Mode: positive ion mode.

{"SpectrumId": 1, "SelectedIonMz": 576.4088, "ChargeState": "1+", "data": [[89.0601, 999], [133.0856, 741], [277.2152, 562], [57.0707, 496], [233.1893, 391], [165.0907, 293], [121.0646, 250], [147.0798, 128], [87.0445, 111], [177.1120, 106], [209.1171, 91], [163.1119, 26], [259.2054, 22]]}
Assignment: Tentatively Anapoe-X-114, CC(C)(C)CC(C)(C)c1ccc(OCCOCCOCCOCCOCCOCCOCCOCCO)cc1 (C30H54O9, [M+NH4]+). Estimated probability 0.53. Elutes at 4549 s.
Fragment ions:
- m/z 277.2152 C18H29O2+
- m/z 233.1893 C16H25O+
- m/z 209.1171 C12H17O3+
- m/z 177.1120 C8H17O4+
- m/z 165.0907 C10H13O2+
- m/z 147.0798 C10H11O+
- m/z 133.0856 C6H13O3+
- m/z 121.0646 C8H9O+
- m/z 89.0601 C4H9O2+
- m/z 87.0445 C4H7O2+
- m/z 57.0707 C4H9+
Possible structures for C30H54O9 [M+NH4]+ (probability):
- 0.53 Anapoe-X-114, CC(C)(C)CC(C)(C)c1ccc(OCCOCCOCCOCCOCCOCCOCCOCCO)cc1
- 0.11 CCCCCCCCc1ccc(OCCOCCOCCOCCOCCOCCOCCOCCO)cc1
- 0.36 not listed

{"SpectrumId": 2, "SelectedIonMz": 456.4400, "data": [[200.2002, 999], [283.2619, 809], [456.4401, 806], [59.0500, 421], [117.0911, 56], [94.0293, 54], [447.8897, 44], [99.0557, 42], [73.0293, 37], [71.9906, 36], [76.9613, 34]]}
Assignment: By mass alone: 117.0911 C6H13O2+, 94.0293 C5H4NO+. Elutes at 4558 s.

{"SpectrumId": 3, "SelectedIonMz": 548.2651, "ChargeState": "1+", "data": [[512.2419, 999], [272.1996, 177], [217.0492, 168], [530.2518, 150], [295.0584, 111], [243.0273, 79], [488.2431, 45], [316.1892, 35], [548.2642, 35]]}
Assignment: Precursor loses H2O to 530.2518, 2 H2O to 512.2419. Candidate ion formulas, none certain: C32H38NO7+, score 0.86. Under C32H38NO7+: fragments: 530.2518 C32H36NO6+, 512.2419 C32H34NO5+, 488.2431 C30H34NO5+, 295.0584 C17H11O5+, 272.1996 C18H26NO+, 243.0273 C13H7O5+, 217.0492 C12H9O4+. Elutes at 4586 s.

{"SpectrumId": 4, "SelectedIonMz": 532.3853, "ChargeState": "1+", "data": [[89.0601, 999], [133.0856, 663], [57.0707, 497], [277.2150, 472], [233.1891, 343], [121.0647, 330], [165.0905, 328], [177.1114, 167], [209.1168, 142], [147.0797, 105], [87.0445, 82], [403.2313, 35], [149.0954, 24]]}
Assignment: Likely CC(C)(C)CC(C)(C)c1ccc(OCCOCCOCCOCCOCCOCCOCCO)cc1 (C28H50O8, [M+NH4]+). Estimated probability 0.78. Elutes at 4548 s.
Fragment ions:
- m/z 277.2150 C18H29O2+ from *CCOCCOc1ccc(C(C)(C)CC(C)(C)C)cc1
- m/z 233.1891 C16H25O+ from *CCOc1ccc(C(C)(C)CC(C)(C)C)cc1
- m/z 209.1168 C12H17O3+
- m/z 165.0905 C10H13O2+
- m/z 147.0797 C10H11O+
- m/z 121.0647 C8H9O+
- m/z 87.0445 C4H7O2+
- m/z 57.0707 C4H9+ from *C(C)(C)C
Possible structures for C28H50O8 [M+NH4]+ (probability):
- 0.78 CC(C)(C)CC(C)(C)c1ccc(OCCOCCOCCOCCOCCOCCOCCO)cc1
- 0.22 not listed

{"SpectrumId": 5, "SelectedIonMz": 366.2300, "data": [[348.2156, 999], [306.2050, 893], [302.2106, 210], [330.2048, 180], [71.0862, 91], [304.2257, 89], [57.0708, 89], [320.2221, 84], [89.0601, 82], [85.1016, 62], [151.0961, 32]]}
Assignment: Ion C20H32NO5+, likely [M+H]+ of C20H31NO5; structure open. Estimated probability 0.72. Elutes at 4582 s.
Fragment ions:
- m/z 348.2156 C20H30NO4+
- m/z 330.2048 C20H28NO3+
- m/z 320.2221 C19H30NO3+
- m/z 306.2050 C18H28NO3+
- m/z 304.2257 C19H30NO2+
- m/z 302.2106 C19H28NO2+
- m/z 85.1016 C6H13+
- m/z 71.0862 C5H11+

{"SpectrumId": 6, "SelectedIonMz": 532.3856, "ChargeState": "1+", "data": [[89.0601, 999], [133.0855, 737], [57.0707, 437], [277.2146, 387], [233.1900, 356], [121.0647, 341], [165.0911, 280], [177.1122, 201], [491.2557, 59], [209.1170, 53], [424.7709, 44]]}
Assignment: Likely CC(C)(C)CC(C)(C)c1ccc(OCCOCCOCCOCCOCCOCCOCCO)cc1 (C28H50O8, [M+NH4]+). Class: Benzene and substituted derivatives. Estimated probability 0.78. Elutes at 4553 s.
Fragment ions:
- m/z 277.2146 C18H29O2+ from *CCOCCOc1ccc(C(C)(C)CC(C)(C)C)cc1
- m/z 233.1900 C16H25O+ from *CCOc1ccc(C(C)(C)CC(C)(C)C)cc1
- m/z 209.1170 C12H17O3+
- m/z 165.0911 C10H13O2+
- m/z 121.0647 C8H9O+
- m/z 57.0707 C4H9+ from *C(C)(C)C
Possible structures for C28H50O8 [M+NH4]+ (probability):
- 0.78 CC(C)(C)CC(C)(C)c1ccc(OCCOCCOCCOCCOCCOCCOCCO)cc1
- 0.22 not listed

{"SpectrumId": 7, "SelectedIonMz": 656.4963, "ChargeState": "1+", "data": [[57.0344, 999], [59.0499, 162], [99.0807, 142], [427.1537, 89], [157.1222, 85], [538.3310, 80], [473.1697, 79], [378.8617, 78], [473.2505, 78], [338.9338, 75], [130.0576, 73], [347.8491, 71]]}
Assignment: By mass alone: 157.1222 C9H17O2+, 99.0807 C6H11O+, 59.0499 C3H7O+. Elutes at 4588 s.

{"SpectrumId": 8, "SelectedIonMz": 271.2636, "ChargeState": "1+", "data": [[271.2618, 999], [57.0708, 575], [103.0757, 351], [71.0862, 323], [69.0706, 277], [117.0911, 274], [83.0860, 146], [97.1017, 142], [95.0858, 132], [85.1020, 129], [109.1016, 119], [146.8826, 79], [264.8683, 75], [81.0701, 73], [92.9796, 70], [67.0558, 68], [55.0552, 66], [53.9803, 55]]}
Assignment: Ion C17H35O2+, likely [M+H]+ of C17H34O2; structure open. Class: Fatty Acyls. Estimated probability 0.95. Elutes at 4580 s.
Fragment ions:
- m/z 271.2618 C17H35O2+ (precursor)
- m/z 117.0911 C6H13O2+
- m/z 109.1016 C8H13+
- m/z 103.0757 C5H11O2+
- m/z 97.1017 C7H13+
- m/z 95.0858 C7H11+
- m/z 85.1020 C6H13+
- m/z 83.0860 C6H11+
- m/z 81.0701 C6H9+
- m/z 71.0862 C5H11+
- m/z 69.0706 C5H9+
Possible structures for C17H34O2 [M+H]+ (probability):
- 0.37 Methyl hexadecanoate, CCCCCCCCCCCCCCCC(=O)OC
- 0.63 not listed

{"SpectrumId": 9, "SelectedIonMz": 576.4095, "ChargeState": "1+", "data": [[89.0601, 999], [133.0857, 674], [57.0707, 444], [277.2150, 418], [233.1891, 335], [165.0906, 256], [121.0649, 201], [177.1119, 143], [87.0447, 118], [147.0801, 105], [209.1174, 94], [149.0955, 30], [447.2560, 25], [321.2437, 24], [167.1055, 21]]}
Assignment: Tentatively Anapoe-X-114, CC(C)(C)CC(C)(C)c1ccc(OCCOCCOCCOCCOCCOCCOCCOCCO)cc1 (C30H54O9, [M+NH4]+). Estimated probability 0.53. Elutes at 4548 s.
Fragment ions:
- m/z 277.2150 C18H29O2+
- m/z 233.1891 C16H25O+
- m/z 209.1174 C12H17O3+
- m/z 177.1119 C8H17O4+
- m/z 165.0906 C10H13O2+
- m/z 147.0801 C10H11O+
- m/z 133.0857 C6H13O3+
- m/z 121.0649 C8H9O+
- m/z 89.0601 C4H9O2+
- m/z 87.0447 C4H7O2+
- m/z 57.0707 C4H9+
Possible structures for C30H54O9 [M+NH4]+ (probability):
- 0.53 Anapoe-X-114, CC(C)(C)CC(C)(C)c1ccc(OCCOCCOCCOCCOCCOCCOCCOCCO)cc1
- 0.11 CCCCCCCCc1ccc(OCCOCCOCCOCCOCCOCCOCCOCCO)cc1
- 0.36 not listed

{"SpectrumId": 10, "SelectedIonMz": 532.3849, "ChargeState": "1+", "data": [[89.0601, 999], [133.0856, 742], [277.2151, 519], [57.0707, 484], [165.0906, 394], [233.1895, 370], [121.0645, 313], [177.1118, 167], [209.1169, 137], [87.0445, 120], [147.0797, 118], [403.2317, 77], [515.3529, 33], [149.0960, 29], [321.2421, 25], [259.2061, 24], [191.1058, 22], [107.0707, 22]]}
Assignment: Likely CC(C)(C)CC(C)(C)c1ccc(OCCOCCOCCOCCOCCOCCOCCO)cc1 (C28H50O8, [M+NH4]+). Class: Benzene and substituted derivatives. Estimated probability 0.78. Elutes at 4549 s.
Fragment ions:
- m/z 403.2317 C20H35O8+ from *c1ccc(OCCOCCOCCOCCOCCOCCOCCO)cc1
- m/z 277.2151 C18H29O2+ from *CCOCCOc1ccc(C(C)(C)CC(C)(C)C)cc1
- m/z 233.1895 C16H25O+ from *CCOc1ccc(C(C)(C)CC(C)(C)C)cc1
- m/z 209.1169 C12H17O3+
- m/z 165.0906 C10H13O2+
- m/z 147.0797 C10H11O+
- m/z 121.0645 C8H9O+
- m/z 87.0445 C4H7O2+
- m/z 57.0707 C4H9+ from *C(C)(C)C
Possible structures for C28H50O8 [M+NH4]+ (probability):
- 0.78 CC(C)(C)CC(C)(C)c1ccc(OCCOCCOCCOCCOCCOCCOCCO)cc1
- 0.22 not listed

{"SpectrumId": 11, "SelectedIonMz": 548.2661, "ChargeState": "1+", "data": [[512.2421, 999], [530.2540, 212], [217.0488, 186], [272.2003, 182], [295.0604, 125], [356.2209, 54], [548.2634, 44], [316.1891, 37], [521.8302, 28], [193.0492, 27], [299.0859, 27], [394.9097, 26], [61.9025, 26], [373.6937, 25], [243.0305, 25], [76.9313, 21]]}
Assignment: Precursor loses H2O to 530.2540, 2 H2O to 512.2421. Candidate ion formulas, none certain: C32H38NO7+, score 0.68. Under C32H38NO7+: fragment formulas: 530.2540 C32H36NO6+, 512.2421 C32H34NO5+, 356.2209 C22H30NO3+, 295.0604 C17H11O5+, 272.2003 C18H26NO+, 217.0488 C12H9O4+. Elutes at 4589 s.

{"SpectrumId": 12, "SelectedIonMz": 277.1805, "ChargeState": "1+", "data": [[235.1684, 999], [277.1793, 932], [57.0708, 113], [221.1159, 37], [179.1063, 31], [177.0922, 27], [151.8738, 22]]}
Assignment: [M+H]+ of C17H24O3; a weak lead is (2,6-ditert-butyl-4-formylphenyl) acetate, CC(=O)Oc1c(C(C)(C)C)cc(C=O)cc1C(C)(C)C or something close to it. Estimated probability 0.50. Elutes at 4566 s.
Fragment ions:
- m/z 277.1793 C17H25O3+ (precursor)
- m/z 235.1684 C15H23O2+
Possible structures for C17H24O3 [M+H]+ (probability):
- 0.33 (2,6-ditert-butyl-4-formylphenyl) acetate, CC(=O)Oc1c(C(C)(C)C)cc(C=O)cc1C(C)(C)C
- 0.05 (2,4-ditert-butyl-6-formylphenyl) acetate, CC(=O)Oc1c(C=O)cc(C(C)(C)C)cc1C(C)(C)C
- 0.03 (3,6-ditert-butyl-2-formylphenyl) acetate, CC(=O)Oc1c(C(C)(C)C)ccc(C(C)(C)C)c1C=O
- 0.03 CC(=O)OC=C1C=C(C(C)(C)C)C(=O)C(C(C)(C)C)=C1
- 0.56 not listed

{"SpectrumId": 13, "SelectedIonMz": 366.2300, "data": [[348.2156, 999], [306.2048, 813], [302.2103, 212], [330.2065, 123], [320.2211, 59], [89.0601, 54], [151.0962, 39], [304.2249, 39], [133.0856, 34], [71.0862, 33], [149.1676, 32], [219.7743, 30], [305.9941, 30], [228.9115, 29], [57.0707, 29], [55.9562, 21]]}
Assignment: Ion C20H32NO5+, likely [M+H]+ of C20H31NO5; structure open. Estimated probability 0.71. Elutes at 4584 s.
Fragment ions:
- m/z 348.2156 C20H30NO4+
- m/z 330.2065 C20H28NO3+
- m/z 320.2211 C19H30NO3+
- m/z 306.2048 C18H28NO3+
- m/z 302.2103 C19H28NO2+

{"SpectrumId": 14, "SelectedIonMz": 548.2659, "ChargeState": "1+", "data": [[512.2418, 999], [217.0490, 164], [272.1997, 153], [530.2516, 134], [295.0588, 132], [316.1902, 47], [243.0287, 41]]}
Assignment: Precursor loses 2 H2O to 512.2418. Candidate ion formulas, none certain: C32H38NO7+, score 0.60. Under C32H38NO7+: assigned ions: 530.2516 C32H36NO6+, 512.2418 C32H34NO5+, 316.1902 C19H26NO3+, 295.0588 C17H11O5+, 272.1997 C18H26NO+, 243.0287 C13H7O5+, 217.0490 C12H9O4+. Elutes at 4585 s.

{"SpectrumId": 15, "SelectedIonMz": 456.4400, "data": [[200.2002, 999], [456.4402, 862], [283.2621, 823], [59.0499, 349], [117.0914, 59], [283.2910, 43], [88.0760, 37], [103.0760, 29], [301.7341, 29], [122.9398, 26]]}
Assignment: Candidate ion formulas, none certain: C28H58NO3+, score 0.74. If right, neutral C28H57NO3, [M+H]+. Under C28H58NO3+: main product ions: 283.2621 C18H35O2+, 200.2002 C12H26NO+, 117.0914 C6H13O2+, 59.0499 C3H7O+. Elutes at 4557 s.

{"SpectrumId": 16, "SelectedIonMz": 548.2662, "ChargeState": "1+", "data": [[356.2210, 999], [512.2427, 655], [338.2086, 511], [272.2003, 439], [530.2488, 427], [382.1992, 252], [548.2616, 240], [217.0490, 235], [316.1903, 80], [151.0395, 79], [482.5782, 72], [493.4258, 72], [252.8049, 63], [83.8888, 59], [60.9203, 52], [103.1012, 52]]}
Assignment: Precursor loses 2 H2O to 512.2427. Candidate ion formulas, none certain: C32H38NO7+, score 0.23. Elutes at 4592 s.

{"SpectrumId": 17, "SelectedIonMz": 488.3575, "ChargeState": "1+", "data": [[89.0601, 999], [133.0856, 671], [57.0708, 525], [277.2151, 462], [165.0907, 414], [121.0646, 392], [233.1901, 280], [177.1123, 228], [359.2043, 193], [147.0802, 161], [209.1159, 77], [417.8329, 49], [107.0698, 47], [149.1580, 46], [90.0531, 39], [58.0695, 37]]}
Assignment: Likely CC(C)(C)CC(C)(C)c1ccc(OCCOCCOCCOCCOCCOCCO)cc1 (C26H46O7, [M+NH4]+). Estimated probability 0.77. Elutes at 4551 s.
Fragment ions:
- m/z 359.2043 C18H31O7+ from *c1ccc(OCCOCCOCCOCCOCCOCCO)cc1
- m/z 233.1901 C16H25O+ from *CCOc1ccc(C(C)(C)CC(C)(C)C)cc1
- m/z 209.1159 C12H17O3+
- m/z 165.0907 C10H13O2+
- m/z 147.0802 C10H11O+
- m/z 121.0646 C8H9O+
- m/z 107.0698 C4H11O3+ from *OCCOCCO
- m/z 57.0708 C4H9+ from *C(C)(C)C
Possible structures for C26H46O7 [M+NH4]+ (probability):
- 0.77 CC(C)(C)CC(C)(C)c1ccc(OCCOCCOCCOCCOCCOCCO)cc1
- 0.23 not listed

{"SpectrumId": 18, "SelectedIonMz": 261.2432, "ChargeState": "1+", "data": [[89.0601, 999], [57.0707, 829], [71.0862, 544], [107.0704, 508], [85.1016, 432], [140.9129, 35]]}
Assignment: Likely 2-(2-undecoxyethoxy)ethanol, CCCCCCCCCCCOCCOCCO or a close isomer (C15H32O3, [M+H]+). Class: Organooxygen compounds. Estimated probability 0.74. Elutes at 4588 s.
Fragment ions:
- m/z 107.0704 C4H11O3+
- m/z 85.1016 C6H13+
- m/z 71.0862 C5H11+
- m/z 57.0707 C4H9+
Possible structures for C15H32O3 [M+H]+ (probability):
- 0.74 2-(2-undecoxyethoxy)ethanol, CCCCCCCCCCCOCCOCCO
- 0.26 not listed

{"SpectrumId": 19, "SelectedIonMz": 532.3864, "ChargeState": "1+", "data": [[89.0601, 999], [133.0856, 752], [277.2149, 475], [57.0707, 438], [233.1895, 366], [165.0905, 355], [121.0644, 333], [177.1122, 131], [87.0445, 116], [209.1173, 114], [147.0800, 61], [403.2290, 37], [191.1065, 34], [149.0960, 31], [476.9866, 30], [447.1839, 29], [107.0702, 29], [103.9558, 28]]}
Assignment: Likely CC(C)(C)CC(C)(C)c1ccc(OCCOCCOCCOCCOCCOCCOCCO)cc1 (C28H50O8, [M+NH4]+). Estimated probability 0.78. Elutes at 4547 s.
Fragment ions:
- m/z 277.2149 C18H29O2+ from *CCOCCOc1ccc(C(C)(C)CC(C)(C)C)cc1
- m/z 233.1895 C16H25O+ from *CCOc1ccc(C(C)(C)CC(C)(C)C)cc1
- m/z 209.1173 C12H17O3+
- m/z 165.0905 C10H13O2+
- m/z 147.0800 C10H11O+
- m/z 121.0644 C8H9O+
- m/z 87.0445 C4H7O2+
- m/z 57.0707 C4H9+ from *C(C)(C)C
Possible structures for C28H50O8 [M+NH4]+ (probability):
- 0.78 CC(C)(C)CC(C)(C)c1ccc(OCCOCCOCCOCCOCCOCCOCCO)cc1
- 0.22 not listed

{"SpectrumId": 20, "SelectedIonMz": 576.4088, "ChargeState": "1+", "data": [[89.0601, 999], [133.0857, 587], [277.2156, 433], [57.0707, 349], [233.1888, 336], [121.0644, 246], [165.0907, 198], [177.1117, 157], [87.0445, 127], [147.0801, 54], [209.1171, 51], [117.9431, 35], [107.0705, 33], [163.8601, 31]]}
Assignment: Tentatively Anapoe-X-114, CC(C)(C)CC(C)(C)c1ccc(OCCOCCOCCOCCOCCOCCOCCOCCO)cc1 (C30H54O9, [M+NH4]+). Estimated probability 0.52. Elutes at 4552 s.
Fragment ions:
- m/z 277.2156 C18H29O2+
- m/z 233.1888 C16H25O+
- m/z 209.1171 C12H17O3+
- m/z 177.1117 C8H17O4+
- m/z 165.0907 C10H13O2+
- m/z 147.0801 C10H11O+
- m/z 133.0857 C6H13O3+
- m/z 121.0644 C8H9O+
- m/z 89.0601 C4H9O2+
- m/z 87.0445 C4H7O2+
- m/z 57.0707 C4H9+
Possible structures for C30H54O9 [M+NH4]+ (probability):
- 0.52 Anapoe-X-114, CC(C)(C)CC(C)(C)c1ccc(OCCOCCOCCOCCOCCOCCOCCOCCO)cc1
- 0.11 CCCCCCCCc1ccc(OCCOCCOCCOCCOCCOCCOCCOCCO)cc1
- 0.37 not listed

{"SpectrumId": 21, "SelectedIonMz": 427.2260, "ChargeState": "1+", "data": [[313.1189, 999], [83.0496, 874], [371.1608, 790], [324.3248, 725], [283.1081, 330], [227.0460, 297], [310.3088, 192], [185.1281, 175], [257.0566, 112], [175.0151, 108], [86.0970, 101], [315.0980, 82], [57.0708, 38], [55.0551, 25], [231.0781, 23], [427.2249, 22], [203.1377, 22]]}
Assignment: By mass alone: 86.0970 C5H12N+, 83.0496 C5H7O+. Elutes at 4596 s.

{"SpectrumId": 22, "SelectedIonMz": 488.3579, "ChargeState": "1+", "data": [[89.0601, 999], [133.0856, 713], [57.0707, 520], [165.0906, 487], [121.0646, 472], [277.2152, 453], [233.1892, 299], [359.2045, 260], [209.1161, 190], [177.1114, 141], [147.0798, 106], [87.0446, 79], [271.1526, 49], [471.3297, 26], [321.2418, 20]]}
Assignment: Likely CC(C)(C)CC(C)(C)c1ccc(OCCOCCOCCOCCOCCOCCO)cc1 (C26H46O7, [M+NH4]+). Class: Benzene and substituted derivatives. Estimated probability 0.78. Elutes at 4548 s.
Fragment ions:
- m/z 359.2045 C18H31O7+ from *c1ccc(OCCOCCOCCOCCOCCOCCO)cc1
- m/z 271.1526 C14H23O5+
- m/z 233.1892 C16H25O+ from *CCOc1ccc(C(C)(C)CC(C)(C)C)cc1
- m/z 209.1161 C12H17O3+
- m/z 165.0906 C10H13O2+
- m/z 147.0798 C10H11O+
- m/z 121.0646 C8H9O+
- m/z 87.0446 C4H7O2+
- m/z 57.0707 C4H9+ from *C(C)(C)C
Possible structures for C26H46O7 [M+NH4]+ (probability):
- 0.78 CC(C)(C)CC(C)(C)c1ccc(OCCOCCOCCOCCOCCOCCO)cc1
- 0.22 not listed

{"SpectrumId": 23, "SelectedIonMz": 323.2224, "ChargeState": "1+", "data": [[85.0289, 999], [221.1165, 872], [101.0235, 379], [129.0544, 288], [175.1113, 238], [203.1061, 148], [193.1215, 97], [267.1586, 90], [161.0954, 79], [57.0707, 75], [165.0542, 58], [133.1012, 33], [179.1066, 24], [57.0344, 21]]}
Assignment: Ion C19H31O4+, likely [M+H]+ of C19H30O4; structure open. Estimated probability 0.73. Elutes at 4562 s.
Fragment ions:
- m/z 267.1586 C15H23O4+
- m/z 221.1165 C13H17O3+
- m/z 193.1215 C12H17O2+
- m/z 175.1113 C12H15O+
- m/z 165.0542 C9H9O3+
- m/z 161.0954 C11H13O+
- m/z 129.0544 C6H9O3+
- m/z 101.0235 C4H5O3+
- m/z 85.0289 C4H5O2+
- m/z 57.0707 C4H9+

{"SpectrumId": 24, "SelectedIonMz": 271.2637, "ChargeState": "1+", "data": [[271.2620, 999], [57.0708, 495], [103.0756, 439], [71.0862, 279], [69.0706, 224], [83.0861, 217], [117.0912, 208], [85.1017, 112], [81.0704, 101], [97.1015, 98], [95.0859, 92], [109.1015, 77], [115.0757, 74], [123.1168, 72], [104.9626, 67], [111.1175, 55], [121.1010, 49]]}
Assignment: Ion C17H35O2+, likely [M+H]+ of C17H34O2; structure open. Estimated probability 0.95. Elutes at 4547 s.
Fragment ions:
- m/z 271.2620 C17H35O2+ (precursor)
- m/z 123.1168 C9H15+
- m/z 121.1010 C9H13+
- m/z 117.0912 C6H13O2+
- m/z 115.0757 C6H11O2+
- m/z 111.1175 C8H15+
- m/z 109.1015 C8H13+
- m/z 103.0756 C5H11O2+
- m/z 97.1015 C7H13+
- m/z 95.0859 C7H11+
- m/z 85.1017 C6H13+
- m/z 83.0861 C6H11+
- m/z 81.0704 C6H9+
- m/z 71.0862 C5H11+
- m/z 69.0706 C5H9+
Possible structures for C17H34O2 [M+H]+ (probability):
- 0.37 Methyl hexadecanoate, CCCCCCCCCCCCCCCC(=O)OC
- 0.63 not listed

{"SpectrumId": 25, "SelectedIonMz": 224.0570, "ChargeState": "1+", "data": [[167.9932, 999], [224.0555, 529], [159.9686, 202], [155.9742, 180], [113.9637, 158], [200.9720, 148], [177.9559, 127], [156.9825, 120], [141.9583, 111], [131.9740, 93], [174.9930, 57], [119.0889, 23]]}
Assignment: Best ion formula, uncertain: C11H14NS2+. This spectrum alone may not be enough to confirm it. Elutes at 4594 s.

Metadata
Sample origin: Streptomyces coelicolor
Instrument: Diones UltiMate 3000
Preparation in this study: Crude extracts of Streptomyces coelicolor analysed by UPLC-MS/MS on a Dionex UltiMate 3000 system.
Title: Streptomyces data August 2019
